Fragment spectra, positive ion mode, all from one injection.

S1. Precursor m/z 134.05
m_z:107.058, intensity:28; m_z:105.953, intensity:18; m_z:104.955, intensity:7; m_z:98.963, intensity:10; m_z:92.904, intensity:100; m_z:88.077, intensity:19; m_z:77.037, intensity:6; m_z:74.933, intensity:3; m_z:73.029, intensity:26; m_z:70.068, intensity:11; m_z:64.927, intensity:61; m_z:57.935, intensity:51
Likely inorganic or metal-containing ion. Elutes at 12.4 min.

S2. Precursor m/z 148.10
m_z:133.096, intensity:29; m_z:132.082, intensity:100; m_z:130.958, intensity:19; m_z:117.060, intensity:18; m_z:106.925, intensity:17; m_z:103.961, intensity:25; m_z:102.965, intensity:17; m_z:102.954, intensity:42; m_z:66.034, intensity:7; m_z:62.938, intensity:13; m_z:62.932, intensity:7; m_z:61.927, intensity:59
Likely inorganic or metal-containing ion. A better scan would help confirm this. Elutes at 12.4 min.

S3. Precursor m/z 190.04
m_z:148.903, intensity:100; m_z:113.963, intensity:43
Likely inorganic or metal-containing ion. A better scan would help confirm this. Elutes at 12.4 min.

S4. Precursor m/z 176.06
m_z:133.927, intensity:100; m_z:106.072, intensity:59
Likely inorganic or metal-containing ion. A better scan would help confirm this. Elutes at 12.5 min.

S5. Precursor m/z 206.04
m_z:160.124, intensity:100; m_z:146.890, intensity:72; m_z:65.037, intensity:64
Likely inorganic or metal-containing ion. A better scan would help confirm this. Elutes at 12.6 min.

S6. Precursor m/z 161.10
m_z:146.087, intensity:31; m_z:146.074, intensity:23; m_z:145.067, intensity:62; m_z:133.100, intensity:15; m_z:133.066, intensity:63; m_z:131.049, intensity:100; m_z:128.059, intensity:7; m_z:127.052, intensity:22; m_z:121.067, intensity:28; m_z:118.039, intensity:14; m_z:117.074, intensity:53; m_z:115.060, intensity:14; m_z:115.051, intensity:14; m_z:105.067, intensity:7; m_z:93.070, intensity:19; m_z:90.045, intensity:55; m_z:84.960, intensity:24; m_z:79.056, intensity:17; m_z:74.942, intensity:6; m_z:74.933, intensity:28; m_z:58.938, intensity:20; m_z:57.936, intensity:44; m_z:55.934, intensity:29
Likely inorganic or metal-containing ion. A better scan would help confirm this. Elutes at 12.6 min.

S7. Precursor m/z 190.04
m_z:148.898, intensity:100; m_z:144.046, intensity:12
Likely inorganic or metal-containing ion. A better scan would help confirm this. Elutes at 12.6 min.

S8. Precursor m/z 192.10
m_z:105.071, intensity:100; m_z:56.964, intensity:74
Likely inorganic or metal-containing ion. A better scan would help confirm this. Elutes at 12.6 min.

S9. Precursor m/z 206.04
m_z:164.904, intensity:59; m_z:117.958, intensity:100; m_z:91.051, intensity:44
Likely inorganic or metal-containing ion. A better scan would help confirm this. Elutes at 12.7 min.

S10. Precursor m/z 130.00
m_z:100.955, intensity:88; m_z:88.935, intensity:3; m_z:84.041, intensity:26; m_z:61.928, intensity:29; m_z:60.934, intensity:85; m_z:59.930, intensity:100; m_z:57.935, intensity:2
Likely inorganic or metal-containing ion. Elutes at 12.7 min.

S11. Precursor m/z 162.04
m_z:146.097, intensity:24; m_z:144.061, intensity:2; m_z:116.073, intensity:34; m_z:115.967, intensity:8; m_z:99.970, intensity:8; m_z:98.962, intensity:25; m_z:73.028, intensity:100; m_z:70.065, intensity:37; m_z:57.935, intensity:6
Not annotated. Elutes at 12.7 min.

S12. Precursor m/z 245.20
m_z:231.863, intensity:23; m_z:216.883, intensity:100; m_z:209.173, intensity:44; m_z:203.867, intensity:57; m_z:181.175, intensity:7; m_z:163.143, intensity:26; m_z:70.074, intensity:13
Likely inorganic or metal-containing ion. A better scan would help confirm this. Elutes at 12.7 min.

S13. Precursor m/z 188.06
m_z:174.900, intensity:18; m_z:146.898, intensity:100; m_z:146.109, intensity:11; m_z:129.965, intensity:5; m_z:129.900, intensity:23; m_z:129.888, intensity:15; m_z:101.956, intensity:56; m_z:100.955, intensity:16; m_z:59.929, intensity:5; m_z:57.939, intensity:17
Likely inorganic or metal-containing ion. A better scan would help confirm this. Elutes at 12.7 min.

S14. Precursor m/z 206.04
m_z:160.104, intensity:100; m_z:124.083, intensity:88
Likely inorganic or metal-containing ion. A better scan would help confirm this. Elutes at 12.7 min.

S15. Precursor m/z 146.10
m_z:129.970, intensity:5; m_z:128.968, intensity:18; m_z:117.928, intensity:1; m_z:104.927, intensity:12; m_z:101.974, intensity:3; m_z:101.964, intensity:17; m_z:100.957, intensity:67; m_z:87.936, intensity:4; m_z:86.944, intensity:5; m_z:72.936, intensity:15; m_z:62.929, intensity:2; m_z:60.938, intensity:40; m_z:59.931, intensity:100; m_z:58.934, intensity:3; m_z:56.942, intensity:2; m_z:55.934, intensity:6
Likely inorganic or metal-containing ion. Elutes at 12.8 min.

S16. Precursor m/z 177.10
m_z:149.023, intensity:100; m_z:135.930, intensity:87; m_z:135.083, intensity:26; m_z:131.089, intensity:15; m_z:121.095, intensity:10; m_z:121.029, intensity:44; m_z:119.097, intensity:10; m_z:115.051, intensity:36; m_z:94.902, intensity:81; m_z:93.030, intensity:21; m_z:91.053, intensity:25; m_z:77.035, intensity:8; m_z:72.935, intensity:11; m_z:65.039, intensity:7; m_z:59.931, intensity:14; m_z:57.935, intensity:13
Likely inorganic or metal-containing ion. A better scan would help confirm this. Elutes at 12.8 min.

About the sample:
Mass spectrometer: ABI Sciex 5600 TripleTOF
Sample: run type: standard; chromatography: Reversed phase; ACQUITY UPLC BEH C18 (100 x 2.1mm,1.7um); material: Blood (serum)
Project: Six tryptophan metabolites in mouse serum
